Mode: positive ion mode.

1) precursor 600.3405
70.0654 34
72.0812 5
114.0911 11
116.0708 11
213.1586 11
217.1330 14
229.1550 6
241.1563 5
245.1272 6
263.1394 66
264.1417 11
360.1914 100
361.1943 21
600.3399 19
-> Fragments with one fitting formula: 116.0708 C5H10NO2+, 114.0911 C6H12NO+, 72.0812 C4H10N+, 70.0654 C4H8N+. Possible markers: 70.0654 (proline immonium). Eluted at 6.3 min.

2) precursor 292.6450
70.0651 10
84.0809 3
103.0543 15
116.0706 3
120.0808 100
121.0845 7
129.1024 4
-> Fragments with one fitting formula: 70.0651 C4H8N+. Eluted at 3.1 min.

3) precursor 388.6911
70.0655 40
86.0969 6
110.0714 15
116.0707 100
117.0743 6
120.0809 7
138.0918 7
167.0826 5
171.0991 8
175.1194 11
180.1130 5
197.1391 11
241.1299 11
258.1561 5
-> Fragments with one fitting formula: 138.0918 C8H12NO+, 120.0809 C8H10N+, 116.0707 C5H10NO2+, 110.0714 C5H8N3+, 86.0969 C5H12N+, 70.0655 C4H8N+. Possible markers: 70.0655 (proline immonium). Eluted at 4.4 min.

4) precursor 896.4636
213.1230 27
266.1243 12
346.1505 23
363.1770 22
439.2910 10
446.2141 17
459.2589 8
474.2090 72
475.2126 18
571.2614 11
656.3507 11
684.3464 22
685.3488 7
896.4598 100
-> Tentative composition C42H62N11O11+. Estimated probability 0.56. Eluted at 3.6 min.
Fragment ions: 213.1230: C10H17N2O3+; 896.4598: precursor

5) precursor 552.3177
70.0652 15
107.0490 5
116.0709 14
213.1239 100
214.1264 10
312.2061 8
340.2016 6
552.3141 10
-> Fragments with one fitting formula: 116.0709 C5H10NO2+, 70.0652 C4H8N+. Eluted at 7.0 min.

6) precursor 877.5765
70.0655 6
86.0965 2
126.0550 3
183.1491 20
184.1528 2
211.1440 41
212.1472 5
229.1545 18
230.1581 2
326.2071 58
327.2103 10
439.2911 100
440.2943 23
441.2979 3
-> Tentative composition C44H77N8O10+. Estimated probability 0.87. Eluted at 4.0 min.
Fragment ions: 70.0655: C4H8N+; 183.1491: C10H19N2O+; 211.1440: C11H19N2O2+; 229.1545: C11H21N2O3+

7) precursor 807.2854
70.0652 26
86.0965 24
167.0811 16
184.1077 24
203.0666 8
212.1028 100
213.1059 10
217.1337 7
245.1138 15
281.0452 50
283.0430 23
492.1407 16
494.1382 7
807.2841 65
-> Fragments with one fitting formula: 86.0965 C5H12N+, 70.0652 C4H8N+. Possible markers: 86.0965 (leucine or isoleucine immonium), 70.0652 (proline immonium). Eluted at 5.0 min.

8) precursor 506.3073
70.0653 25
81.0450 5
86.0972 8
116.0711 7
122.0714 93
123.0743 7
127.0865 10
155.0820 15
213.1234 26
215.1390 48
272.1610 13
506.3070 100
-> Fragments with one fitting formula: 127.0865 C6H11N2O+, 122.0714 C6H8N3+, 116.0711 C5H10NO2+, 81.0450 C4H5N2+, 70.0653 C4H8N+. Possible markers: 70.0653 (proline immonium). Eluted at 3.2 min.

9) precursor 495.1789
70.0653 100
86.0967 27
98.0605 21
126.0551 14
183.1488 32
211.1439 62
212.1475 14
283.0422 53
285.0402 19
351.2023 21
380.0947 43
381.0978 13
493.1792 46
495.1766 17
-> Fragments with one fitting formula: 126.0551 C6H8NO2+, 98.0605 C5H8NO+, 86.0967 C5H12N+, 70.0653 C4H8N+. Possible markers: 86.0967 (leucine or isoleucine immonium), 70.0653 (proline immonium). Eluted at 4.2 min.

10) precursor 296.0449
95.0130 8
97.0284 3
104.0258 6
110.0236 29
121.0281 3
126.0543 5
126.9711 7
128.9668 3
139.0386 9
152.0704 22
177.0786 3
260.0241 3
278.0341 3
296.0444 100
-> Candidate ion formulas, none certain: C9H16NO6P2+ 0.26. Mass differences fit H2O to 278.0341, 2 H2O to 260.0241. Fragments with one fitting formula: 152.0704 C8H10NO2+, 139.0386 C7H7O3+, 110.0236 C5H4NO2+, 97.0284 C5H5O2+, 95.0130 C5H3O2+. Eluted at 2.9 min.

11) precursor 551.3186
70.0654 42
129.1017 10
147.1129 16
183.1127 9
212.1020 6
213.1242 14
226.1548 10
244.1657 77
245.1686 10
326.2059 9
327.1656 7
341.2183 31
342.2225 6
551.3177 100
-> Likely formula C26H42N6O7 ([M+H]+, ion C26H43N6O7+). Class: Polypeptides. Estimated probability 0.85. Eluted at 2.9 min.
Fragment ions: 70.0654: C4H8N+; 129.1017: C6H13N2O+; 147.1129: C6H15N2O2+; 183.1127: C9H15N2O2+; 212.1020: C9H14N3O3+; 226.1548: C11H20N3O2+; 244.1657: C11H22N3O3+; 327.1656: C14H23N4O5+; 341.2183: C16H29N4O4+; 551.3177: precursor

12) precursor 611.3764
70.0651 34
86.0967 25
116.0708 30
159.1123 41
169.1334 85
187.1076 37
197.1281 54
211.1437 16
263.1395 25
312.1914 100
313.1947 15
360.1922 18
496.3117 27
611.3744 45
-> Tentatively CC(C)CC(NC(=O)C(NC(=O)C1CCCN1C(=O)C(N)CO)C(C)C)C(=O)NC(C(=O)N1CCCC1C(=O)O)C(C)C or a related isomer (C29H50N6O8, [M+H]+). Class: Polypeptides. Estimated probability 0.52. Eluted at 5.0 min.
Fragment ions: 70.0651: C4H8N+; 86.0967: C5H12N+; 116.0708: C5H10NO2+; 159.1123: C7H15N2O2+; 169.1334: C9H17N2O+; 187.1076: C8H15N2O3+; 197.1281: C10H17N2O2+; 211.1437: C11H19N2O2+; 263.1395: C14H19N2O3+; 312.1914: C15H26N3O4+; 360.1922: C19H26N3O4+; 496.3117: C24H42N5O6+; 611.3744: precursor

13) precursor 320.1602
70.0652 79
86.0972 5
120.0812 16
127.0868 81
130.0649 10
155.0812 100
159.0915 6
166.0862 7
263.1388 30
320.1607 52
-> Tentatively Gly-Phe-Pro, NCC(=O)NC(Cc1ccccc1)C(=O)N1CCCC1C(=O)O or a related isomer (C16H21N3O4, [M+H]+). Estimated probability 0.51. Eluted at 2.6 min.
Fragment ions: 70.0652: C4H8N+; 86.0972: C5H12N+; 120.0812: C8H10N+; 127.0868: C6H11N2O+; 130.0649: C9H8N+; 155.0812: C7H11N2O2+; 159.0915: C10H11N2+; 166.0862: C9H12NO2+; 263.1388: C14H19N2O3+ (C2H3NO lost); 320.1607: precursor
Ranked candidates for C16H21N3O4 [M+H]+: Gly-Phe-Pro, NCC(=O)NC(Cc1ccccc1)C(=O)N1CCCC1C(=O)O 0.34; Gly-Pro-Phe, NCC(=O)N1CCCC1C(=O)NC(Cc1ccccc1)C(=O)O 0.15; not listed 0.51

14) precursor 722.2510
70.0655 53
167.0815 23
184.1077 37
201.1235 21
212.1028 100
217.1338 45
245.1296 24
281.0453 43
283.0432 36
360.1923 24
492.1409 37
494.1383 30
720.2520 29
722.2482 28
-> Fragments with one fitting formula: 167.0815 C8H11N2O2+, 70.0655 C4H8N+. Possible markers: 70.0655 (proline immonium). Eluted at 5.1 min.

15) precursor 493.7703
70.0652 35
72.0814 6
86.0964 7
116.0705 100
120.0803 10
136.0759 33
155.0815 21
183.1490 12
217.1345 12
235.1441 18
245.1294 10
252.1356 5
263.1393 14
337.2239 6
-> Fragments with one fitting formula: 155.0815 C7H11N2O2+, 136.0759 C8H10NO+, 120.0803 C8H10N+, 116.0705 C5H10NO2+, 86.0964 C5H12N+, 70.0652 C4H8N+. Possible markers: 136.0759 (tyrosine immonium), 70.0652 (proline immonium). Eluted at 6.3 min.

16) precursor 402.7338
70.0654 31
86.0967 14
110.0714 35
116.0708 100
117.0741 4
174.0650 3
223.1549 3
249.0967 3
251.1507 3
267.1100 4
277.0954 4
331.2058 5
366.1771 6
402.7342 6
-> Fragments with one fitting formula: 116.0708 C5H10NO2+, 110.0714 C5H8N3+, 86.0967 C5H12N+, 70.0654 C4H8N+. Possible markers: 110.0714 (histidine immonium), 70.0654 (proline immonium). Eluted at 4.6 min.

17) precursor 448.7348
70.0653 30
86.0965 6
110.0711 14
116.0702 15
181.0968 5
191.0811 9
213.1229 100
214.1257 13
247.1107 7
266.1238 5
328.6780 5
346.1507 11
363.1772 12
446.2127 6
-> Fragments with one fitting formula: 116.0702 C5H10NO2+, 110.0711 C5H8N3+, 86.0965 C5H12N+, 70.0653 C4H8N+. Possible markers: 70.0653 (proline immonium). Eluted at 3.7 min.

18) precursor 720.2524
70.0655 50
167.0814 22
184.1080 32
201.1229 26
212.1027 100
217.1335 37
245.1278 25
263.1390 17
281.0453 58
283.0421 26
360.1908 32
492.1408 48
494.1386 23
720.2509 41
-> Fragments with one fitting formula: 167.0814 C8H11N2O2+, 70.0655 C4H8N+. Possible markers: 70.0655 (proline immonium). Eluted at 5.1 min.

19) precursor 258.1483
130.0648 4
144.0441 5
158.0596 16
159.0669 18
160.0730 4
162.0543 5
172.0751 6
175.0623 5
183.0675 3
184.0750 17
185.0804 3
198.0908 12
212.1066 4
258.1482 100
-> Mass differences fit C2H6O to 212.1066. Fragments with one fitting formula: 130.0648 C9H8N+. Possible markers: 130.0648 (indole methylene). Eluted at 8.0 min.

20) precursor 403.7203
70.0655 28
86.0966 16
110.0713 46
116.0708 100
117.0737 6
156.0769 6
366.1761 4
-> Fragments with one fitting formula: 156.0769 C6H10N3O2+, 116.0708 C5H10NO2+, 110.0713 C5H8N3+, 86.0966 C5H12N+, 70.0655 C4H8N+. Possible markers: 110.0713 (histidine immonium), 86.0966 (leucine or isoleucine immonium), 70.0655 (proline immonium). Eluted at 4.5 min.

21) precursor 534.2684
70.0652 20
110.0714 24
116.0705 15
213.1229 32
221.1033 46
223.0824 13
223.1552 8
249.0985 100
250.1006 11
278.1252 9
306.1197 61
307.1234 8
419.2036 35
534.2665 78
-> Likely formula C24H35N7O7 ([M+H]+, ion C24H36N7O7+). Class: Polypeptides. Estimated probability 0.82. Eluted at 3.2 min.
Fragment ions: 70.0652: C4H8N+; 110.0714: C5H8N3+; 116.0705: C5H10NO2+; 213.1229: C10H17N2O3+; 221.1033: C10H13N4O2+; 223.0824: C9H11N4O3+; 223.1552: C11H19N4O+; 249.0985: C11H13N4O3+; 278.1252: C12H16N5O3+; 306.1197: C13H16N5O4+; 419.2036: C19H27N6O5+; 534.2665: precursor
Ranked candidates for C24H35N7O7 [M+H]+: CC(C)CC(NC(=O)CNC(=O)C(Cc1cnc[nH]1)NC(=O)C1CCC(=O)N1)C(=O)N1CCCC1C(=O)O (in silico) 0.08; CCC(C)C(NC(=O)CNC(=O)C(Cc1cnc[nH]1)NC(=O)C1CCC(=O)N1)C(=O)N1CCCC1C(=O)O (in silico) 0.05; not listed 0.87

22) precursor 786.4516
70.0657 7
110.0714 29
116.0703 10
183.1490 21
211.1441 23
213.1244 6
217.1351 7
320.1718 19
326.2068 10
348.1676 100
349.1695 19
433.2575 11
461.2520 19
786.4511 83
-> Likely formula C38H59N9O9 ([M+H]+, ion C38H60N9O9+). Class: Polypeptides. Estimated probability 0.85. Eluted at 5.9 min.
Fragment ions: 70.0657: C4H8N+; 110.0714: C5H8N3+; 116.0703: C5H10NO2+; 183.1490: C10H19N2O+; 211.1441: C11H19N2O2+; 320.1718: C15H22N5O3+; 326.2068: C16H28N3O4+; 433.2575: C25H37O6+; 786.4511: precursor

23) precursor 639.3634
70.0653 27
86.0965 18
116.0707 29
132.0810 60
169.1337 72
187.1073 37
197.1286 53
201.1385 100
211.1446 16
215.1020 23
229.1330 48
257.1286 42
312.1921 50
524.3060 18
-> Candidate ion formulas, none certain: C36H51N2O8+ 0.21. Fragments with one fitting formula: 169.1337 C9H17N2O+, 132.0810 C9H10N+, 116.0707 C5H10NO2+, 86.0965 C5H12N+, 70.0653 C4H8N+. Possible markers: 86.0965 (leucine or isoleucine immonium), 70.0653 (proline immonium). Eluted at 5.2 min.

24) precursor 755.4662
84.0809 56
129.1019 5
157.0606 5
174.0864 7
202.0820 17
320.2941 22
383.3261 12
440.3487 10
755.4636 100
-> Fragments with one fitting formula: 157.0606 C6H9N2O3+, 129.1019 C6H13N2O+, 84.0809 C5H10N+. Possible markers: 84.0809 (lysine or pipecolate immonium). Eluted at 9.6 min.

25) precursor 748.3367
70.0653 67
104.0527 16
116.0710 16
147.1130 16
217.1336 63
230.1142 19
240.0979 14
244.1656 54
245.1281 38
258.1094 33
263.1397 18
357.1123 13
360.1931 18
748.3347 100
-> Fragments with one fitting formula: 147.1130 C6H15N2O2+, 116.0710 C5H10NO2+, 70.0653 C4H8N+. Possible markers: 70.0653 (proline immonium). Eluted at 4.9 min.

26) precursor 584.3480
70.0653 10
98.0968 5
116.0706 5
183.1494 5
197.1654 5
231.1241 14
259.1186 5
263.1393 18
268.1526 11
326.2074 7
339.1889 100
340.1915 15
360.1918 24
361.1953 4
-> Fragments with one fitting formula: 116.0706 C5H10NO2+, 70.0653 C4H8N+. Eluted at 6.6 min.

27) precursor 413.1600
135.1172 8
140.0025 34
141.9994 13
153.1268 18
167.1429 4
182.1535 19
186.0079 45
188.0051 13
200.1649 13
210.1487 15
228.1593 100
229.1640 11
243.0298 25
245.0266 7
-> Fragments with one fitting formula: 135.1172 C10H15+. Eluted at 8.7 min.

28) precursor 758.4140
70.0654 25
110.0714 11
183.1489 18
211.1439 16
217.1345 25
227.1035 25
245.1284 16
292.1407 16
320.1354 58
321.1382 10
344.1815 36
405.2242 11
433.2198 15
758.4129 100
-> Fragments with one fitting formula: 110.0714 C5H8N3+, 70.0654 C4H8N+. Possible markers: 110.0714 (histidine immonium), 70.0654 (proline immonium). Eluted at 5.2 min.

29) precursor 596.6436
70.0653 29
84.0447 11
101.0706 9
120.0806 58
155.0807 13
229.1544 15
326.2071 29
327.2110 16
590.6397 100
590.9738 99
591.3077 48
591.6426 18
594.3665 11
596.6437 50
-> Fragments with one fitting formula: 120.0806 C8H10N+, 101.0706 C4H9N2O+, 84.0447 C4H6NO+, 70.0653 C4H8N+. Possible markers: 120.0806 (phenylalanine immonium), 70.0653 (proline immonium). Eluted at 5.0 min.

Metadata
Organism or sample type: Burkholderia
Instrument: impact
Sample: time: 24 h; medium: LB; extract: solid-phase extraction; strain: Burkholderia multivorans CF-1
Dataset: Burkholderia trimethoprim LB
MassIVE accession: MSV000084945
